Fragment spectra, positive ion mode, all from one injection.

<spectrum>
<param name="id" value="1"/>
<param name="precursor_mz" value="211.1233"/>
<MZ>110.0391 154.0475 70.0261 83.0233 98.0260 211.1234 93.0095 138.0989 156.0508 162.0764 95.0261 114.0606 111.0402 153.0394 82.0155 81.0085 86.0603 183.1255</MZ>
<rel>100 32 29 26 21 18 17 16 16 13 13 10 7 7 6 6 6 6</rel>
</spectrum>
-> Unassigned. RT 3.7 min.

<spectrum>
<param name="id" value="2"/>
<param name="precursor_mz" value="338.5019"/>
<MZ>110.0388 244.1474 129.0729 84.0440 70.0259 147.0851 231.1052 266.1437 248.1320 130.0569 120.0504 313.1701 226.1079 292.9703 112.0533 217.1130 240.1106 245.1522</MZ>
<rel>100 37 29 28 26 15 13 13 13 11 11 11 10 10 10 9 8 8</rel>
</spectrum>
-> By mass alone: 84.0440 C4H6NO+. RT 4.0 min.

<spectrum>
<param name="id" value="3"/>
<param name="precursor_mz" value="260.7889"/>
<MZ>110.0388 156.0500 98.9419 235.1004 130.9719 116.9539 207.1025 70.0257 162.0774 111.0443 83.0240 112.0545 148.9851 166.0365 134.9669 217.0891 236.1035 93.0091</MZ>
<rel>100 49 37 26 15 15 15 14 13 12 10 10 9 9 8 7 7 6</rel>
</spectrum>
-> No annotation. RT 3.7 min.

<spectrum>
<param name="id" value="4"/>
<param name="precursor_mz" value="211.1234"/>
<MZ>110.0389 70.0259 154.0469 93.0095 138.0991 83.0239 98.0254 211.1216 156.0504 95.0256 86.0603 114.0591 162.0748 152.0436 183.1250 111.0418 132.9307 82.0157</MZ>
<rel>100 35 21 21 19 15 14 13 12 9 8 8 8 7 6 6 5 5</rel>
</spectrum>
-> Unassigned. RT 3.6 min.

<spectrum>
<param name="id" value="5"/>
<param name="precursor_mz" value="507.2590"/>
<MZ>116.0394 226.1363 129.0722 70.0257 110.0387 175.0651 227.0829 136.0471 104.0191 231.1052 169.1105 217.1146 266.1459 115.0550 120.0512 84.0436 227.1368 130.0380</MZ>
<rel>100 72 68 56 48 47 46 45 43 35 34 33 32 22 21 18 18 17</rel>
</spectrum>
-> By mass alone: 115.0550 C9H7+, 84.0436 C4H6NO+. RT 3.9 min.

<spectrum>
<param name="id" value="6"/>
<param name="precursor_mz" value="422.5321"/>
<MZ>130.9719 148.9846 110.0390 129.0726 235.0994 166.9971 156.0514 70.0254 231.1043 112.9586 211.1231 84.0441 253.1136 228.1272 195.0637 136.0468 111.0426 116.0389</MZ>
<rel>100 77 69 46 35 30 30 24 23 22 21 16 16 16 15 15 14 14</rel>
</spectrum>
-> Likely inorganic or metal-containing ion. A better scan would help confirm this. RT 4.0 min.

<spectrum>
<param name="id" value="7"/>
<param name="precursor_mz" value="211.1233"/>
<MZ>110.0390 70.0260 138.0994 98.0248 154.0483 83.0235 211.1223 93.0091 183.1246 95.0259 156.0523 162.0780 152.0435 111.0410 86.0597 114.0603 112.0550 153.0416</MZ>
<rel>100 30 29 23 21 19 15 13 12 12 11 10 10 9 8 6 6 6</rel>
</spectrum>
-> No confident match or formula. RT 3.6 min.

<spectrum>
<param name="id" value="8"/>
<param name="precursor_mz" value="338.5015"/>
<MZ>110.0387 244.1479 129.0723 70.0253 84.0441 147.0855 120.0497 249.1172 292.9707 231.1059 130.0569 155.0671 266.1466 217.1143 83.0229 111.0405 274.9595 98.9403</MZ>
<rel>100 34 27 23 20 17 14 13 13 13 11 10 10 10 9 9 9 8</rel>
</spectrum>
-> By mass alone: 84.0441 C4H6NO+. RT 4.0 min.

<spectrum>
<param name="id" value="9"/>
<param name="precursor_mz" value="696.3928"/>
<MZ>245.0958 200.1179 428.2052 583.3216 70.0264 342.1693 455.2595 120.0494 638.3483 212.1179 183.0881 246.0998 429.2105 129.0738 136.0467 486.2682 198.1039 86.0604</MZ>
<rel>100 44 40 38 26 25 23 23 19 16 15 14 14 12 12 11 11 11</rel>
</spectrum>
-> By mass alone: 86.0604 C4H8NO+. RT 3.6 min.

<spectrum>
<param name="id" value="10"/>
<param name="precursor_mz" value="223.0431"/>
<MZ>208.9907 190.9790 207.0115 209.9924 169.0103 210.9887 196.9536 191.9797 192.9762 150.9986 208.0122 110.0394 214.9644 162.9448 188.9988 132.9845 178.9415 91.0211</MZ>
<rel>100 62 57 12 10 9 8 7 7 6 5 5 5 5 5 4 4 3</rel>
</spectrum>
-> Likely inorganic or metal-containing ion. A better scan would help confirm this. RT 4.0 min.

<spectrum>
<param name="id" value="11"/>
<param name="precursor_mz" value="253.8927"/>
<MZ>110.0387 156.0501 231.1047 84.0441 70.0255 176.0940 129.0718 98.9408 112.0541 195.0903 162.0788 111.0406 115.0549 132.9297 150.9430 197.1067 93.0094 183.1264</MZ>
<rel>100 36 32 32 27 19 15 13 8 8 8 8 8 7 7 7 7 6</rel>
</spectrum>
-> No annotation. RT 3.5 min.

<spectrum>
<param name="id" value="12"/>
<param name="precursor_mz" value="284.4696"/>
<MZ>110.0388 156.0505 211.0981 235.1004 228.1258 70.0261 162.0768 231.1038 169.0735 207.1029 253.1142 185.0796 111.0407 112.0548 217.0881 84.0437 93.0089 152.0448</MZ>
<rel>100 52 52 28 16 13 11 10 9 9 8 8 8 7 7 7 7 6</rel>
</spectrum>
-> By mass alone: 84.0437 C4H6NO+. RT 3.8 min.

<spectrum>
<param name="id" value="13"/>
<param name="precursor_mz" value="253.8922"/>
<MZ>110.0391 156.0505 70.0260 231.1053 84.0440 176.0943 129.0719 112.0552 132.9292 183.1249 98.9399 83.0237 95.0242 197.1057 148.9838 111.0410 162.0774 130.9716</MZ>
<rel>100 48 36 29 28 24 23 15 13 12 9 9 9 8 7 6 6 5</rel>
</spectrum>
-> Unknown. RT 3.5 min.

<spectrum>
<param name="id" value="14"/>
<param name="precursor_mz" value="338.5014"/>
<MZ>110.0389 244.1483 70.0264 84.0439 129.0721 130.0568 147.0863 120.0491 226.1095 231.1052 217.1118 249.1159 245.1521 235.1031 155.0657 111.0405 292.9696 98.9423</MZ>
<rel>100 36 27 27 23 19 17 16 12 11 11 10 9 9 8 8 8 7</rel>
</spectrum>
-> By mass alone: 84.0439 C4H6NO+. RT 3.9 min.

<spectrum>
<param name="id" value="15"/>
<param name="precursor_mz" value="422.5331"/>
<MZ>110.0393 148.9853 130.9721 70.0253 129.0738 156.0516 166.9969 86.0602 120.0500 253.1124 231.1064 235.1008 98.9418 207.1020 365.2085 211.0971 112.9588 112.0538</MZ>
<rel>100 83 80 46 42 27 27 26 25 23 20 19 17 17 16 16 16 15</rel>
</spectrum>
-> Likely inorganic or metal-containing ion. A better scan would help confirm this. RT 3.9 min.

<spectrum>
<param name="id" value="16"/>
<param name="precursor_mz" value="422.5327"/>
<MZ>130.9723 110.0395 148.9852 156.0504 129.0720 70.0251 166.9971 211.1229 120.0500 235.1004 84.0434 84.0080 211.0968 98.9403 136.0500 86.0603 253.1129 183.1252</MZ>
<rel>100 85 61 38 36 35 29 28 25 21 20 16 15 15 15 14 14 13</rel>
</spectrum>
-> Likely inorganic or metal-containing ion. A better scan would help confirm this. RT 4.0 min.

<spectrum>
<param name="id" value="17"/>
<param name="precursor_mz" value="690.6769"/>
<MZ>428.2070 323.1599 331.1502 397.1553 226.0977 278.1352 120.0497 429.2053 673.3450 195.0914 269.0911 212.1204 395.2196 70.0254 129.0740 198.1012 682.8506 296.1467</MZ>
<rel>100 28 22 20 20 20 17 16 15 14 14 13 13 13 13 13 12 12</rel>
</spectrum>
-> No annotation. RT 3.8 min.

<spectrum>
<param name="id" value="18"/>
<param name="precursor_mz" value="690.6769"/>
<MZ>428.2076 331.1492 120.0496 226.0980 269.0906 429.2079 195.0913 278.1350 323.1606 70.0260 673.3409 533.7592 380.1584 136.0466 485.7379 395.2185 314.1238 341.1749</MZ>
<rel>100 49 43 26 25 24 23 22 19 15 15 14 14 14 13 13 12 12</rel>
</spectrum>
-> Unassigned. RT 3.7 min.

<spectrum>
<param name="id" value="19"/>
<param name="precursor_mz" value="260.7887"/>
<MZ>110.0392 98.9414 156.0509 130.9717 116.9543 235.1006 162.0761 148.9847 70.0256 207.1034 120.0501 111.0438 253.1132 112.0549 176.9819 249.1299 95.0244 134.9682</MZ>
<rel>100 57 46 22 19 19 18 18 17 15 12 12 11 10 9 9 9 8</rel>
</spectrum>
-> No annotation. RT 3.7 min.

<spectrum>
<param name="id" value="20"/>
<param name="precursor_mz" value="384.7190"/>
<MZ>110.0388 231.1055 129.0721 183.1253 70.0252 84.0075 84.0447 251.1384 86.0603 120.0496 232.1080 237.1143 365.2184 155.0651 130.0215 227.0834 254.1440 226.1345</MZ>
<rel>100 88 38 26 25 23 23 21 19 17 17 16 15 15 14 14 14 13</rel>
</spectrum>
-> By mass alone: 86.0603 C4H8NO+, 84.0447 C4H6NO+, 84.0075 C3H2NO2+. RT 3.5 min.

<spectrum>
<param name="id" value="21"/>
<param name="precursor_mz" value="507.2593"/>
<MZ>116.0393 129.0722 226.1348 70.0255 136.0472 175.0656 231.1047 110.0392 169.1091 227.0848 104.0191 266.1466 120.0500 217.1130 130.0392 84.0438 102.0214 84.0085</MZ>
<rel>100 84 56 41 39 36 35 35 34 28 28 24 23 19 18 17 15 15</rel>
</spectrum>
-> By mass alone: 130.0392 C7H4N3+, 84.0438 C4H6NO+, 84.0085 C3H2NO2+. RT 3.9 min.

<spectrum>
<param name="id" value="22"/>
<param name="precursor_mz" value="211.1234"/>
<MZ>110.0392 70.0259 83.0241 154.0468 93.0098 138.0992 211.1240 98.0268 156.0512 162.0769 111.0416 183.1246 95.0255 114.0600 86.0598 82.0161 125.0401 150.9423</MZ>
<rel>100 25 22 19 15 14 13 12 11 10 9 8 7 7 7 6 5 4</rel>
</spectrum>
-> No annotation. RT 3.7 min.

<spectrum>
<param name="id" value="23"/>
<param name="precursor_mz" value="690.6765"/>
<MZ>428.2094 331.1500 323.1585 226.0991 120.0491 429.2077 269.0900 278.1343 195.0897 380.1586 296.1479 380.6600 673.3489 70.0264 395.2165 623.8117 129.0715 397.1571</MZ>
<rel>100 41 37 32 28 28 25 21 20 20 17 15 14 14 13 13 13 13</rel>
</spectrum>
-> Unknown. RT 3.8 min.

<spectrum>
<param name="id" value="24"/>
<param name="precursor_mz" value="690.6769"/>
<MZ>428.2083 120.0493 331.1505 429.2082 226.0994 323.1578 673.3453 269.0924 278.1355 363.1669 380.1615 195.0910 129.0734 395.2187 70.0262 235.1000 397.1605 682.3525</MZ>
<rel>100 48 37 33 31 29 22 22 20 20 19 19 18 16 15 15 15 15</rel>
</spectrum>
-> No confident match or formula. RT 3.7 min.

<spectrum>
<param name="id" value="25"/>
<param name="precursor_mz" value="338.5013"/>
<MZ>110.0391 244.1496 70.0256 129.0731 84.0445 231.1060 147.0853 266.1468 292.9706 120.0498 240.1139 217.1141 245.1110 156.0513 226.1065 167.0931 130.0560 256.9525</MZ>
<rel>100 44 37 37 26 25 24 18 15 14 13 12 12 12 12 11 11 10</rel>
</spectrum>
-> By mass alone: 84.0445 C4H6NO+. RT 3.9 min.

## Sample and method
Mass spectrometer: impact HD
This injection: run type: blank
Study: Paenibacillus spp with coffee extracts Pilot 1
Tags: Paenibacillus, Coffee
Repository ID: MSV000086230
